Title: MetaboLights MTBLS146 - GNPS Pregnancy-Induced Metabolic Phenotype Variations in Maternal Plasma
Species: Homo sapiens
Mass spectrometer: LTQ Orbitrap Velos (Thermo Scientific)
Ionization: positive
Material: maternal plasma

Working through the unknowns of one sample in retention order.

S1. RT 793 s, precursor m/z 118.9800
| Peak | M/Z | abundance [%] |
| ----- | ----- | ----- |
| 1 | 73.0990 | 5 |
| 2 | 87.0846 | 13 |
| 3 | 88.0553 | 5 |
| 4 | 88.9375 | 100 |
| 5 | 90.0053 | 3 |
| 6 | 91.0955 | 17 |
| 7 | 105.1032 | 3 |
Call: Likely inorganic or metal-containing ion. This scan alone may not settle the call.

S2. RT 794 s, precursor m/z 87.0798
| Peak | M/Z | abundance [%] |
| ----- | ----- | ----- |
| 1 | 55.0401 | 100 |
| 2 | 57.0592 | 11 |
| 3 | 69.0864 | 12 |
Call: Tentative composition C5H11O+. This scan alone may not settle the call. Much of the strong signal is not assigned to this ion.

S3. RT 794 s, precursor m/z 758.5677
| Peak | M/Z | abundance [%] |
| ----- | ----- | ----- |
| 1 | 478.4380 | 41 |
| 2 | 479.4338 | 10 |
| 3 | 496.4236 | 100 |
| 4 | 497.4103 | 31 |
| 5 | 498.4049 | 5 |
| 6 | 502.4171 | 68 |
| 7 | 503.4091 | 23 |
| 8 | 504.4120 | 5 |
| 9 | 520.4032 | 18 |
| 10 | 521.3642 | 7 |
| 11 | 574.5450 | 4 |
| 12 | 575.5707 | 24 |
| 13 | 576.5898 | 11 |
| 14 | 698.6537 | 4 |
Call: Probably PC 34:2, C42H80NO8P, as [M+H]+. This scan alone may not settle the call.
Peak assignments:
521.3642: C27H54O7P+
503.4091: C32H55O4+
498.4049: C29H57NO3P+
497.4103: C30H58O3P+
478.4380: C27H61NO3P+

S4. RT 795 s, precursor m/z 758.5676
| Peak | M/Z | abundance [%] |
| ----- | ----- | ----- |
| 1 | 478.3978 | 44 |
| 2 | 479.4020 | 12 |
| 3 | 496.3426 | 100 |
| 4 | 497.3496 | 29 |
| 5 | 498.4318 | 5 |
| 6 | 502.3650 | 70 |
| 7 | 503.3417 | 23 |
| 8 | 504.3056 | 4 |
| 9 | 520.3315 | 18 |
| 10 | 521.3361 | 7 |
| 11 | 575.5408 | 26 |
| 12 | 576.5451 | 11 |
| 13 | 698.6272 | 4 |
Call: Tentative composition C42H81NO8P+. This scan alone may not settle the call.
Peak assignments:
575.5408: C38H71O3+ (loss of C4H10NO5P)
504.3056: C25H47NO7P+
502.3650: C27H53NO5P+
496.3426: C24H51NO7P+
478.3978: C26H57NO4P+

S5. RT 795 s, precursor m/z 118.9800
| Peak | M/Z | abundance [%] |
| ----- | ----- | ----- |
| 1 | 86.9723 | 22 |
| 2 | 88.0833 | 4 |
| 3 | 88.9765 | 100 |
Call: Likely inorganic or metal-containing ion. This scan alone may not settle the call.

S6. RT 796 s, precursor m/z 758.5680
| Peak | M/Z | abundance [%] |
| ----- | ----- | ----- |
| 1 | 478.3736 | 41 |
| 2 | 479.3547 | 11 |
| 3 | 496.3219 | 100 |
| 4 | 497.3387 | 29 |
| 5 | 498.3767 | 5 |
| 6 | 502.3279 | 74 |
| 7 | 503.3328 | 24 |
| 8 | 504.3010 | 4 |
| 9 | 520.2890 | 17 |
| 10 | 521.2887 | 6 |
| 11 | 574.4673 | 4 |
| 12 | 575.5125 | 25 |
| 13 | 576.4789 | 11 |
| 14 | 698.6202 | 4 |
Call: Composition C42H81NO8P+; not identified further. This scan alone may not settle the call.

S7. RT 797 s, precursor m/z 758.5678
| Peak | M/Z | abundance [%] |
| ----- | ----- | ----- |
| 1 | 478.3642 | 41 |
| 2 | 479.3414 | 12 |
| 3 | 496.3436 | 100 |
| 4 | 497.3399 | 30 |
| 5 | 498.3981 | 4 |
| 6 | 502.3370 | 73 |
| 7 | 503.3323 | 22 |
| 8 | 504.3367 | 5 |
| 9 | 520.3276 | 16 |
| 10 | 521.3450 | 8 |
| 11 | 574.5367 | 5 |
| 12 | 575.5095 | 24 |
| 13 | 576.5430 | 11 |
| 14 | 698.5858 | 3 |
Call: Tentative composition C42H81NO8P+.
Peak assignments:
576.5430: C34H75NO3P+ (loss of C8H6O5)
497.3399: C28H50O5P+
496.3436: C24H51NO7P+
478.3642: C25H53NO5P+

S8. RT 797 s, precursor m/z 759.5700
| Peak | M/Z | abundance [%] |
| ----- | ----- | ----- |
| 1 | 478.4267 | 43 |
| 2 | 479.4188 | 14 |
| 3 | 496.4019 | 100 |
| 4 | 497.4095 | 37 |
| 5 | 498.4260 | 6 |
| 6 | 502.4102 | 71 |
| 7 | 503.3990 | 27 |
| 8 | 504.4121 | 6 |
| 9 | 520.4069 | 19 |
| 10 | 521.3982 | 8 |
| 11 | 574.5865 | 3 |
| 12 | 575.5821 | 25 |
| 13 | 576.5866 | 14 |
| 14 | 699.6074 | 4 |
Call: Tentative composition C42H81NO8P+. What was isolated is the M+1 isotope of that ion.

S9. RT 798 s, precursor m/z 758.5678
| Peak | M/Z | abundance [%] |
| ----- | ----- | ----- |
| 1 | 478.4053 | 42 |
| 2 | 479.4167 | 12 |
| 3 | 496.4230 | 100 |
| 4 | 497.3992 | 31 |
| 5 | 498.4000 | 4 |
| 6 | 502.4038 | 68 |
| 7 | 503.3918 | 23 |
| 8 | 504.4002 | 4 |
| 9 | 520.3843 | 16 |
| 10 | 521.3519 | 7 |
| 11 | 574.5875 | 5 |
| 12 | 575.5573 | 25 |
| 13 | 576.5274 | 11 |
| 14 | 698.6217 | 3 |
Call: A weak lead: PC 34:2, C42H80NO8P, [M+H]+. This scan alone may not settle the call.
Peak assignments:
575.5573: C35H76O3P+ (loss of C7H5NO5)
574.5875: C39H76NO+ (loss of C3H5O7P)
502.4038: C28H57NO4P+
478.4053: C26H57NO4P+

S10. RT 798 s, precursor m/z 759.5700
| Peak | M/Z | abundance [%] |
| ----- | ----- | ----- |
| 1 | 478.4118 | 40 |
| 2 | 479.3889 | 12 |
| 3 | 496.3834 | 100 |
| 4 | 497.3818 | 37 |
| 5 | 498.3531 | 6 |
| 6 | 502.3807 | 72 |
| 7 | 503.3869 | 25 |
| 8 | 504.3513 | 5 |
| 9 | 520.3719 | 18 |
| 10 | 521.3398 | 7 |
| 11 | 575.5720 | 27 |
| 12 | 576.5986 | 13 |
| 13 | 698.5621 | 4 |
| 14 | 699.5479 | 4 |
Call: Tentative composition C42H81NO8P+. What was isolated is the M+1 isotope of that ion.

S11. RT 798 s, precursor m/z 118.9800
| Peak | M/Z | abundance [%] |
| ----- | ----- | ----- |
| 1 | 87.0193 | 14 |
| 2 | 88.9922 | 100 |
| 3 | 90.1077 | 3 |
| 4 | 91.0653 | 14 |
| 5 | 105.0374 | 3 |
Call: Likely inorganic or metal-containing ion. This scan alone may not settle the call.

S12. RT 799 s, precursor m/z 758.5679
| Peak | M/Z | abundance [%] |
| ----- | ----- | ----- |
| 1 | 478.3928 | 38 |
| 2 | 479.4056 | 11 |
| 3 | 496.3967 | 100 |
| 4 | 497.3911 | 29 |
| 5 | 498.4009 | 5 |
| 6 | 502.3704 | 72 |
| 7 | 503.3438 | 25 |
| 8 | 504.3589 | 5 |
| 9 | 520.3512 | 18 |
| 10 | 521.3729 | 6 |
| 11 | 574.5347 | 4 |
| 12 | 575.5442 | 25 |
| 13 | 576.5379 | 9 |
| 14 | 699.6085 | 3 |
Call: Tentative composition C42H81NO8P+.
Peak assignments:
576.5379: C37H70NO3+ (loss of C5H11O5P)
575.5442: C38H71O3+ (loss of C4H10NO5P)
496.3967: C29H54NO5+

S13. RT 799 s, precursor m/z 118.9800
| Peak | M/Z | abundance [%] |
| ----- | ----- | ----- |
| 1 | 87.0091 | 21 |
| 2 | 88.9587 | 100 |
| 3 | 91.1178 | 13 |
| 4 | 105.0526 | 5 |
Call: Likely inorganic or metal-containing ion. This scan alone may not settle the call.

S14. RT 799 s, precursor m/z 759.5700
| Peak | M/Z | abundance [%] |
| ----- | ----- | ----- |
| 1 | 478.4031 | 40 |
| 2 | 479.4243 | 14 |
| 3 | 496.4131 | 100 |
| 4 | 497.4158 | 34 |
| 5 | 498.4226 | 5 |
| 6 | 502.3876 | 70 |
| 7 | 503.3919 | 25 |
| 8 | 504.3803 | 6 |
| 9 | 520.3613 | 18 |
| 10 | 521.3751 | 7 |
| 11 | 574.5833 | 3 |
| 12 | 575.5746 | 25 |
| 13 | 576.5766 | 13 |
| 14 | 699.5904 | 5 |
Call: Tentative composition C42H81NO8P+. What was isolated is the M+1 isotope of that ion.

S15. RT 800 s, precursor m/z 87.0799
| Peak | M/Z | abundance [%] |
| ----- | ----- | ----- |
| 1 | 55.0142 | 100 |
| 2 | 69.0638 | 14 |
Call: Tentative composition C5H11O+. This scan alone may not settle the call. Much of the strong signal is not assigned to this ion.
